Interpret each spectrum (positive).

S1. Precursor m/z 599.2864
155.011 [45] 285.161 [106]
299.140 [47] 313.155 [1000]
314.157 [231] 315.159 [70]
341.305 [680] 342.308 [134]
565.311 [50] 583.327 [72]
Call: Tentatively C=CC1=C(C)C(=Cc2[nH]c(Cc3[nH]c(C=C4NC(=O)C(C)=C4C=C)c(C)c3CCC(=O)O)c(CCC(=O)OC)c2C)NC1=O or a related isomer (C34H38N4O6, [M+H]+). Likely class: Tetrapyrroles and derivatives. (p = 0.50). Observed at 452 s.
Fragment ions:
  313.155: C18H21N2O3+
  299.140: C17H19N2O3+
  285.161: C22H21+
Chance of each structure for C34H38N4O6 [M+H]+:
  17% C=CC1=C(C)C(=Cc2[nH]c(Cc3[nH]c(C=C4NC(=O)C(C)=C4C=C)c(C)c3CCC(=O)O)c(CCC(=O)OC)c2C)NC1=O
  10% C=CC1=C(C)C(=O)NC1=Cc1[nH]c(C(C)c2[nH]c(C=C3NC(=O)C(C)=C3C=C)c(C)c2CCC(=O)O)c(CCC(=O)O)c1C
  8% C=CC1=C(C)C(=Cc2[nH]c(Cc3[nH]c(C=C4NC(=O)C(C)=C4C=C)c(C)c3CCC(=O)OC)c(CCC(=O)O)c2C)NC1=O
  5% C=CC1=C(C)C(=O)NC1=Cc1[nH]c(Cc2[nH]c(C=C3NC(=O)C(C)=C3C=C)c(C)c2CCC(=O)OC)c(CCC(=O)O)c1C
  60% other

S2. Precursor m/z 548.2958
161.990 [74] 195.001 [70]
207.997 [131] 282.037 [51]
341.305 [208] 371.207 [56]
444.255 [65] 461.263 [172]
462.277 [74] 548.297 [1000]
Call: Likely the lipid LPS 18:0 (C24H48NO9P, [M+Na]+). (p = 0.72). Observed at 462 s.
Fragment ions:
  548.297: C24H48NNaO9P+ precursor
  341.305: C21H41O3+
  207.997: C3H8NNaO6P+

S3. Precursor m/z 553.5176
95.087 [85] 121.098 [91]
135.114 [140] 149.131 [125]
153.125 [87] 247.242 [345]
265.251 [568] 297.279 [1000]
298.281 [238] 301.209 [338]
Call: Tentative formulas, best first: C35H69O4+ 0.59. If right, neutral C35H68O4, [M+H]+. Assuming C35H69O4+: peaks explained: 297.279 C19H37O2+, 265.251 C18H33O+, 247.242 C18H31+. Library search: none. Observed at 597 s.

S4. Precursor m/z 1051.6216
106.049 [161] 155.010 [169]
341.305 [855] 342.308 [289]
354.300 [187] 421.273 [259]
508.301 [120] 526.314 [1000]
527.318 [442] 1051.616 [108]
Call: The ion is C48H97N2O18P2+. Likely class: Glycerophospholipids. (p = 0.95). Observed at 462 s.
Fragment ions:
  1051.616: C48H97N2O18P2+ precursor
  354.300: C21H40NO3+
  341.305: C21H41O3+
  155.010: C3H8O5P+
  106.049: C3H8NO3+

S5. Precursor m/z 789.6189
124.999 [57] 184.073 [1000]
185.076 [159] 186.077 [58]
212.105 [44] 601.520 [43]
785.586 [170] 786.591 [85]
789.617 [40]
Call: Likely the lipid PC 36:1 (C44H86NO8P, [M+H]+). The selected precursor is its M+1 isotope peak. (p = 0.80). Observed at 626 s.

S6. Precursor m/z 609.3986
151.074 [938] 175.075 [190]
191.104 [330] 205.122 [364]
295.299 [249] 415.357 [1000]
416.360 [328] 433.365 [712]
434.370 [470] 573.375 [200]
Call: Losses from the precursor: 2 H2O to 573.375, C6H8O6 to 433.365. Tentative formulas, best first: C32H58NaO9+ 0.10. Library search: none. Observed at 553 s.

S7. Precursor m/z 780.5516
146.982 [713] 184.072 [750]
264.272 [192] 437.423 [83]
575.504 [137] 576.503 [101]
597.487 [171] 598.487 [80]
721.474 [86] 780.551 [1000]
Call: A weak lead: PC 36:5, C44H78NO8P, [M+H]+. (p = 0.55). Observed at 537 s.
Fragment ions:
  780.551: C44H79NO8P+ precursor
  721.474: C41H70O8P+
  575.504: C37H67O4+
  184.072: C5H15NO4P+

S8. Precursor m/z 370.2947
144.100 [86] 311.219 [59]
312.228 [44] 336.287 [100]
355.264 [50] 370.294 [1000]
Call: Best ion formula, uncertain: C21H40NO4+. A better scan would help confirm this. Observed at 367 s.

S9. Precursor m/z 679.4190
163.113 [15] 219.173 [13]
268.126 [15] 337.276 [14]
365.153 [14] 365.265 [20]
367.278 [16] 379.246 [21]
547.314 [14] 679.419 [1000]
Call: Tentatively CC(C)(C)c1cc(CCC(=O)OCC(CO)(CO)COC(=O)CCc2cc(C(C)(C)C)c(O)c(C(C)(C)C)c2)cc(C(C)(C)C)c1O (C39H60O8, [M+Na]+). Likely class: Benzene and substituted derivatives. This ion alone may not settle the call. (p = 0.64). Observed at 574 s.
Fragment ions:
  679.419: C39H60NaO8+ precursor
  365.265: C20H38NaO4+
  365.153: C26H21O2+
  219.173: C15H23O+

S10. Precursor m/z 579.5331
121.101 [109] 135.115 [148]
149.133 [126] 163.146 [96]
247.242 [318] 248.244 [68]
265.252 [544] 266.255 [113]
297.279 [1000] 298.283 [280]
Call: Best ion formula, uncertain: C37H71O4+. (p = 0.61). Observed at 598 s.
Fragment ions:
  297.279: C19H37O2+
  265.252: C18H33O+
  247.242: C18H31+
  121.101: C9H13+

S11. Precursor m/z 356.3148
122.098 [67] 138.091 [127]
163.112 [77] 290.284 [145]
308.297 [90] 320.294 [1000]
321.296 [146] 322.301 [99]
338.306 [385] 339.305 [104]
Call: A weak lead: Cer 21:1;O2, C21H41NO3, [M+H]+. (p = 0.56). Observed at 405 s.
Fragment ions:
  338.306: C21H40NO2+
  320.294: C21H38NO+
  290.284: C20H36N+
  163.112: C11H15O+
  138.091: C8H12NO+

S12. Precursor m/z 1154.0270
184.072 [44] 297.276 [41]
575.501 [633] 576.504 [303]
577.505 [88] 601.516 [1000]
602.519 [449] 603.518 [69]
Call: Best ion formula, uncertain: C74H137O8+. This ion alone may not settle the call. Some main peaks are unassigned, so the spectrum may be mixed. Observed at 628 s.

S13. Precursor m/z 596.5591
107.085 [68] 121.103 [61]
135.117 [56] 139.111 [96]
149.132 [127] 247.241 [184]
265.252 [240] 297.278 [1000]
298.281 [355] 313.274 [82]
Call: Ion C37H74NO4+, likely [M+NH4]+ of C37H70O4; structure open. (p = 0.80). Observed at 633 s.
Fragment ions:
  313.274: C19H37O3+
  297.278: C19H37O2+
  265.252: C18H33O+
  247.241: C18H31+
  149.132: C11H17+
  139.111: C9H15O+
  135.117: C10H15+
  107.085: C8H11+

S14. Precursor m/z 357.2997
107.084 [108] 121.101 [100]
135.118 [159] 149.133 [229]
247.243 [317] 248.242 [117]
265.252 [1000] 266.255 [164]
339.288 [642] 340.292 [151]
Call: Best ion formula, uncertain: C21H41O4+. This ion alone may not settle the call. (p = 0.82). Observed at 560 s.
Fragment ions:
  339.288: C21H39O3+
  265.252: C18H33O+
  149.133: C11H17+
  121.101: C9H13+

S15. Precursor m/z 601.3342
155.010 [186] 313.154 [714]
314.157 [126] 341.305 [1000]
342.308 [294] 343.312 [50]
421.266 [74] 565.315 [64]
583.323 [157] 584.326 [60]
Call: Likely the lipid LPI 18:0 (C27H53O12P, [M+H]+). (p = 0.71). Observed at 450 s.
Fragment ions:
  583.323: C27H52O11P+
  565.315: C27H50O10P+
  341.305: C21H41O3+
  313.154: C16H26O4P+
  155.010: C3H8O5P+

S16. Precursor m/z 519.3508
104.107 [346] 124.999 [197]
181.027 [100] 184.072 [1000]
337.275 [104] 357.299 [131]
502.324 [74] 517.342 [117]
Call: Losses from the precursor: C6H10O5 to 357.299. Fragments with one fitting formula: 104.107 C5H14NO+. Tentative formulas, best first: C26H48N4NaO5+ 0.23. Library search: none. Observed at 389 s.

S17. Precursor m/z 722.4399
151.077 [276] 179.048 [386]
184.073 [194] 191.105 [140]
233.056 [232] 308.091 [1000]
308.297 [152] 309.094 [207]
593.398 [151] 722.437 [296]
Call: Losses from the precursor: C5H7NO3 to 593.398. No formula scored well. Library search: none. Observed at 555 s.

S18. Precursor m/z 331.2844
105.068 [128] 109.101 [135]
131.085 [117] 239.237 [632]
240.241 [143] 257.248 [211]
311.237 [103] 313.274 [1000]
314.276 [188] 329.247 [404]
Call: A weak lead: MG 16:0, C19H38O4, [M+H]+. (p = 0.63). Observed at 554 s.
Fragment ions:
  313.274: C19H37O3+
  257.248: C16H33O2+
  239.237: C16H31O+
  131.085: C10H11+
  109.101: C8H13+

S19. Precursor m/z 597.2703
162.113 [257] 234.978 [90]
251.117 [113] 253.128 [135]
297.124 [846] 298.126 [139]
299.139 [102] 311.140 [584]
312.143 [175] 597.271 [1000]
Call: Ion C34H37N4O6+, likely [M+H]+ of C34H36N4O6; structure open. Likely class: Tetrapyrroles and derivatives. (p = 0.86). Observed at 351 s.
Fragment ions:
  597.271: C34H37N4O6+ precursor
  311.140: C18H19N2O3+
  299.139: C17H19N2O3+
  297.124: C17H17N2O3+
  253.128: C11H17N4O3+
  251.117: C16H15N2O+
Chance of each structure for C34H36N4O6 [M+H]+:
  5% C=CC1=C(C)C(C=c2[nH]c(=Cc3[nH]c(C=C4NC(=O)C(C)=C4C=C)c(C)c3CCC(=O)O)c(CCC(=O)OC)c2C)=NC1=O (in silico)
  5% C=CC1=C(C)C(C=c2[nH]c(=Cc3[nH]c(C=C4NC(=O)C(C)=C4C=C)c(C)c3CCC(=O)OC)c(CCC(=O)O)c2C)=NC1=O (in silico)
  90% other

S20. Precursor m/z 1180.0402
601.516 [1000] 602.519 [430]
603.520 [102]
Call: Best ion formula, uncertain: C74H140NaO8+. This ion alone may not settle the call. Some main peaks are unassigned, so the spectrum may be mixed. Observed at 625 s.

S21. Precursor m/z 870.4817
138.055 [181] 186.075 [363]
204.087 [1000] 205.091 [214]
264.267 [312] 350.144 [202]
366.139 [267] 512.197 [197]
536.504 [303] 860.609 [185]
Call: No formula scored well. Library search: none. Observed at 595 s.

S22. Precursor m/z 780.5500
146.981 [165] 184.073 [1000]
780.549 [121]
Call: Best ion formula, uncertain: C42H80NNaO8P+. Likely class: Glycerophospholipids. (p = 0.62). Observed at 653 s.
Fragment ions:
  780.549: C42H80NNaO8P+ precursor
  146.981: C2H5NaO4P+

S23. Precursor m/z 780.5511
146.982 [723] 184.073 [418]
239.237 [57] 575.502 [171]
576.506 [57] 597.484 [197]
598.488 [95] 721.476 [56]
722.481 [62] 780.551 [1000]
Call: A weak lead: PC 34:2, C42H80NO8P, [M+Na]+. (p = 0.57). Observed at 569 s.
Fragment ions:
  780.551: C42H80NNaO8P+ precursor
  721.476: C39H71NaO8P+
  239.237: C16H31O+
  146.982: C2H5NaO4P+

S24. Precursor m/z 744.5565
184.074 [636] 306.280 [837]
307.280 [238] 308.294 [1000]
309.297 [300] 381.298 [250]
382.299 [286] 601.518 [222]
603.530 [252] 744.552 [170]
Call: Best ion formula, uncertain: C41H79NO8P+. Likely class: Glycerophospholipids. (p = 0.76). Observed at 613 s.
Fragment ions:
  744.552: C41H79NO8P+ precursor
  603.530: C39H71O4+
  601.518: C39H69O4+
  381.298: C23H41O4+
  308.294: C20H38NO+
  306.280: C20H36NO+
  184.074: C5H15NO4P+

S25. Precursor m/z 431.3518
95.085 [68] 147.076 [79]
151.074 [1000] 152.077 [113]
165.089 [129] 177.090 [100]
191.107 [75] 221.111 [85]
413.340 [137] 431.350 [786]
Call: Ion C28H47O3+, likely [M+H]+ of C28H46O3; structure open. Likely class: Prenol lipids. (p = 0.82). Observed at 376 s.
Fragment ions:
  431.350: C28H47O3+ precursor
  413.340: C28H45O2+
  191.107: C12H15O2+
  177.090: C11H13O2+
  151.074: C9H11O2+
  95.085: C7H11+
Chance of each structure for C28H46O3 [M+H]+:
  8% Cc1c(O)cc2c(c1C)OC(C)(C(=O)CCC(C)CCCC(C)CCCC(C)C)CC2 (in silico)
  4% Cc1c(O)cc2c(c1C)OC(C)(CCCC(C)CCCC(C)CCCC(C)C)CC2=O
  88% other

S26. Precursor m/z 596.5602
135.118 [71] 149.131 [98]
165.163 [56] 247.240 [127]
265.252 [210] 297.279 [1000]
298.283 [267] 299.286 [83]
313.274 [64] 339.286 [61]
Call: Ion C37H74NO4+, likely [M+NH4]+ of C37H70O4; structure open. (p = 0.79). Observed at 602 s.
Fragment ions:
  313.274: C19H37O3+
  297.279: C19H37O2+
  265.252: C18H33O+
  247.240: C18H31+
  165.163: C12H21+

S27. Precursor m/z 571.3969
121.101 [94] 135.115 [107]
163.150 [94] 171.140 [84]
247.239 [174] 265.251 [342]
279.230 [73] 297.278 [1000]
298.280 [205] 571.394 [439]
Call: Fragments with one fitting formula: 121.101 C9H13+. No formula scored well. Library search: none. Observed at 617 s.

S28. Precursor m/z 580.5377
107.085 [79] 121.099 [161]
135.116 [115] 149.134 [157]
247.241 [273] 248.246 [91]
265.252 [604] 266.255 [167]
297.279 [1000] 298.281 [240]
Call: Fragments with one fitting formula: 135.116 C10H15+, 107.085 C8H11+. No formula scored well. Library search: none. Observed at 610 s.

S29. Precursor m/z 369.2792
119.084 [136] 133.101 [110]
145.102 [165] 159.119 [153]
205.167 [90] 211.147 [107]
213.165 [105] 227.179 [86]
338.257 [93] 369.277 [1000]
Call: The ion is C25H37O2+. A better scan would help confirm this. Observed at 356 s.

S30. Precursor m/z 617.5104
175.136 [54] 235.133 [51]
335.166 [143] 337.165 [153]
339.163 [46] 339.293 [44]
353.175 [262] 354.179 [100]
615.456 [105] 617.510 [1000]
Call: The ion is C37H70NaO5+. A better scan would help confirm this. Observed at 585 s.

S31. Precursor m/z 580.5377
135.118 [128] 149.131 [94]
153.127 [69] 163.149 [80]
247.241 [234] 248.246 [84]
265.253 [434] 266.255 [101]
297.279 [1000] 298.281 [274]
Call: Fragments with one fitting formula: 163.149 C12H19+, 135.118 C10H15+. No formula scored well. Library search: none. Observed at 642 s.

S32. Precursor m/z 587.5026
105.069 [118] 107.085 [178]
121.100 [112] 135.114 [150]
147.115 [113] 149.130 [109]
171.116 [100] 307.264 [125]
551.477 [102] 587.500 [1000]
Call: Best ion formula, uncertain: C38H67O4+. Observed at 586 s.

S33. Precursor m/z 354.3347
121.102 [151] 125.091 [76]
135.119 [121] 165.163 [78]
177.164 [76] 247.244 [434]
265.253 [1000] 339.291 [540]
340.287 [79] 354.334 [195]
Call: Fragments with one fitting formula: 121.102 C9H13+. No formula scored well. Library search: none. Observed at 567 s.

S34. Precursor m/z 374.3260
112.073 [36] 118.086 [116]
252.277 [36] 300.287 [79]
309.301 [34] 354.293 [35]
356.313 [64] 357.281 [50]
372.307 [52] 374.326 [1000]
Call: Best ion formula, uncertain: C21H44NO4+. (p = 0.77). Observed at 396 s.
Fragment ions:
  374.326: C21H44NO4+ precursor
  356.313: C21H42NO3+
  300.287: C18H38NO2+
  118.086: C5H12NO2+

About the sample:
Species: Homo sapiens
Acquired on: maXis
Study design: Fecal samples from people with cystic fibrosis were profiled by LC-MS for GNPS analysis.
Clinical group: cystic fibrosis
Material: feces
Study: CF Fecal study
